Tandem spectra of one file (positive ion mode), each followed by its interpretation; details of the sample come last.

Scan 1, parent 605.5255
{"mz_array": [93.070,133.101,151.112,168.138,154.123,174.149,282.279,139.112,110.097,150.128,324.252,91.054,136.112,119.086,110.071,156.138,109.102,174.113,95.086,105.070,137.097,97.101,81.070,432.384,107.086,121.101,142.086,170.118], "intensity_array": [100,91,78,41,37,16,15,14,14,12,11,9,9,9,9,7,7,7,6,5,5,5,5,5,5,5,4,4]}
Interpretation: Formula candidates: C37H69N2O4+ (score 0.78, explains 93%). Assuming C37H69N2O4+: main product ions: 432.384 C28H50NO2+, 282.279 C18H36NO+, 174.149 C9H20NO2+, 174.113 C8H16NO3+, 168.138 C10H18NO+, 156.138 C9H18NO+, 154.123 C9H16NO+, 151.112 C10H15O+, 150.128 C10H16N+, 139.112 C9H15O+, 137.097 C9H13O+, 136.112 C9H14N+, 133.101 C10H13+, 121.101 C9H13+, 119.086 C9H11+, 110.097 C7H12N+, 109.102 C8H13+, 107.086 C8H11+, 105.070 C8H9+, 97.101 C7H13+, 95.086 C7H11+, 93.070 C7H9+, 91.054 C7H7+, 81.070 C6H9+. Eluted at 691 s.

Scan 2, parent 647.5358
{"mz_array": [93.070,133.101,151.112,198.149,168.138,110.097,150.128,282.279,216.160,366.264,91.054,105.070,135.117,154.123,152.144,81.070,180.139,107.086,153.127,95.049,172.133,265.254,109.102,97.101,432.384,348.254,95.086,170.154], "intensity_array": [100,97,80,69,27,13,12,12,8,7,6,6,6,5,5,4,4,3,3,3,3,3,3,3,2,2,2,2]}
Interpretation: Formula candidates: C39H71N2O5+ (score 0.76, explains 100%). Assuming C39H71N2O5+: assigned ions: 366.264 C21H36NO4+, 282.279 C18H36NO+, 216.160 C11H22NO3+, 198.149 C11H20NO2+, 180.139 C11H18NO+, 168.138 C10H18NO+, 154.123 C9H16NO+, 152.144 C10H18N+, 151.112 C10H15O+, 150.128 C10H16N+, 135.117 C10H15+, 133.101 C10H13+, 110.097 C7H12N+, 105.070 C8H9+, 93.070 C7H9+, 91.054 C7H7+, 81.070 C6H9+. Eluted at 691 s.

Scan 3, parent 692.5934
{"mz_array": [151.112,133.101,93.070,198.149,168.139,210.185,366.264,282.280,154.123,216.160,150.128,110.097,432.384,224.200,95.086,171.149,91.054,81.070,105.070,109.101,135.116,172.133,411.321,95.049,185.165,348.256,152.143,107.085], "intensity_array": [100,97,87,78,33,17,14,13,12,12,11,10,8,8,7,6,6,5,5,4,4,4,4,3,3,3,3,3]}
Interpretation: Small ions: 171.149 C9H19N2O+, 168.139 C10H18NO+, 154.123 C9H16NO+, 151.112 C10H15O+, 150.128 C10H16N+, 133.101 C10H13+, 110.097 C7H12N+, 95.086 C7H11+, 93.070 C7H9+, 91.054 C7H7+, 81.070 C6H9+. Formula candidates: C41H78N3O5+ (score 0.37, explains 100%). Eluted at 692 s.

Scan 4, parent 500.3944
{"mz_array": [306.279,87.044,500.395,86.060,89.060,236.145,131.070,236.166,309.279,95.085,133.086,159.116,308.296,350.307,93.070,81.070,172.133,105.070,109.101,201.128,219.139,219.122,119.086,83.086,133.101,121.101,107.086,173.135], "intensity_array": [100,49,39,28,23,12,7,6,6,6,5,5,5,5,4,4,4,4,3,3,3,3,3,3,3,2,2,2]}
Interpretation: Ion formula probably C28H54NO6+. This scan alone may not settle the call. Estimated probability 0.88. Eluted at 693 s.
Annotated peaks: 87.044 C4H7O2+; 93.070 C7H9+; 95.085 C7H11+; 131.070 C6H11O3+; 159.116 C12H15+; 306.279 C20H36NO+; 308.296 C20H38NO+; 309.279 C20H37O2+; 500.395 C28H54NO6+ precursor

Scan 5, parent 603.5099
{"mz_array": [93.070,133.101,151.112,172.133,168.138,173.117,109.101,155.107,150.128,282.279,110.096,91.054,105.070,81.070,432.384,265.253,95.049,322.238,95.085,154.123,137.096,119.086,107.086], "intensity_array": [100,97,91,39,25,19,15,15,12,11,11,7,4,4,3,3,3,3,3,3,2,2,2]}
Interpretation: Ion formula probably C37H67N2O4+. Estimated probability 0.58. Eluted at 694 s.
Annotated peaks: 81.070 C6H9+; 91.054 C7H7+; 93.070 C7H9+; 105.070 C8H9+; 109.101 C8H13+; 110.096 C7H12N+; 133.101 C10H13+; 150.128 C10H16N+; 151.112 C10H15O+; 155.107 C9H15O2+; 168.138 C10H18NO+; 172.133 C9H18NO2+; 173.117 C9H17O3+; 282.279 C18H36NO+
Structure candidates for C37H66N2O4 [M+H]+, most likely first: 0.14 COC(=O)CCCNC1CCC2(C)C(C1)CC(NCCCC(=O)OC)C1C2CCC2(C)C(C(C)CCCC(C)C)CCC12; 0.86 other

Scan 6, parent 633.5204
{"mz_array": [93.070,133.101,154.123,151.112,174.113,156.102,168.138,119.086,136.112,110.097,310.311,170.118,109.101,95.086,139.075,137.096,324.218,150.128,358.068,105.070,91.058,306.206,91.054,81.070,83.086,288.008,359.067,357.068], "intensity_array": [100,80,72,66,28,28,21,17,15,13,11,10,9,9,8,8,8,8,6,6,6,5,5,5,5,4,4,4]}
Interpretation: Formula candidates: C38H69N2O5+ (score 0.71, explains 94%). Assuming C38H69N2O5+: assigned ions: 310.311 C20H40NO+, 306.206 C18H28NO3+, 174.113 C8H16NO3+, 170.118 C9H16NO2+, 168.138 C10H18NO+, 156.102 C8H14NO2+, 154.123 C9H16NO+, 151.112 C10H15O+, 150.128 C10H16N+, 139.075 C8H11O2+, 137.096 C9H13O+, 136.112 C9H14N+, 133.101 C10H13+, 119.086 C9H11+, 110.097 C7H12N+, 109.101 C8H13+, 105.070 C8H9+, 95.086 C7H11+, 93.070 C7H9+, 91.054 C7H7+, 83.086 C6H11+, 81.070 C6H9+. Eluted at 697 s.

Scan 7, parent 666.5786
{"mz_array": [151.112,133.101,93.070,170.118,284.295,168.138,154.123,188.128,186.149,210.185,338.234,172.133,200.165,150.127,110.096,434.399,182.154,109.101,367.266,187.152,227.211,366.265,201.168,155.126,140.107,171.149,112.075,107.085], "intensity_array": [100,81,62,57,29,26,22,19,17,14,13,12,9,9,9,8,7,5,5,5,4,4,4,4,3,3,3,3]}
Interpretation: Small ions: 172.133 C9H18NO2+, 170.118 C9H16NO2+, 168.138 C10H18NO+, 154.123 C9H16NO+, 151.112 C10H15O+, 150.127 C10H16N+, 133.101 C10H13+, 110.096 C7H12N+, 93.070 C7H9+. Formula candidates: C39H76N3O5+ (score 0.39, explains 95%). Eluted at 701 s.

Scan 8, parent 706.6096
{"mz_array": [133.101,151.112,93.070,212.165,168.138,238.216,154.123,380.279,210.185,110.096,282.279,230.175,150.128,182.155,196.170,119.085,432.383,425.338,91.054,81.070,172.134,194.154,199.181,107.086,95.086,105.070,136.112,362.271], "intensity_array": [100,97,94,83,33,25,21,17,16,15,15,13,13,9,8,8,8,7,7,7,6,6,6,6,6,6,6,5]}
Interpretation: Small ions: 172.134 C9H18NO2+, 168.138 C10H18NO+, 154.123 C9H16NO+, 151.112 C10H15O+, 150.128 C10H16N+, 136.112 C9H14N+, 133.101 C10H13+, 119.085 C9H11+, 110.096 C7H12N+, 107.086 C8H11+, 105.070 C8H9+, 95.086 C7H11+, 93.070 C7H9+, 91.054 C7H7+, 81.070 C6H9+. Formula candidates: C42H80N3O5+ (score 0.30, explains 100%). Eluted at 701 s.

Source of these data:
Source given for the study: environmental samples
MS platform: Q Exactive
Study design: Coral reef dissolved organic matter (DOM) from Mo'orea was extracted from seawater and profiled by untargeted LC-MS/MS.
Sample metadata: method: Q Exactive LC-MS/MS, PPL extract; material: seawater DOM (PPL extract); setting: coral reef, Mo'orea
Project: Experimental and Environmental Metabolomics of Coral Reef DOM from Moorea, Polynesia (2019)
